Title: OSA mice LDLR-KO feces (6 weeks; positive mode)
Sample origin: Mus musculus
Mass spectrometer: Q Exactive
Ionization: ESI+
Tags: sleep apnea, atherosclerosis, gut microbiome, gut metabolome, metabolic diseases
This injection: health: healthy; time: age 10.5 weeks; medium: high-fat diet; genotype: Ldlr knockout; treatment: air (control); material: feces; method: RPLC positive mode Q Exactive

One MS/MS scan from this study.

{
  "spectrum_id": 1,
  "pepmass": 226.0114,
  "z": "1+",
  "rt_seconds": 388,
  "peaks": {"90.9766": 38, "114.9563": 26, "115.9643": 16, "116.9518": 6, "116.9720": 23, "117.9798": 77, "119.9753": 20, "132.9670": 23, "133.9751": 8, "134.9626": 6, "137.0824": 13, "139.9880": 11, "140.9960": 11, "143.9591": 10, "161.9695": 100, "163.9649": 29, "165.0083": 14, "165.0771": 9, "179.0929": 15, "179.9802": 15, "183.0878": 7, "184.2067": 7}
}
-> Reads as inorganic or metal-containing ion. A better scan would help confirm this.
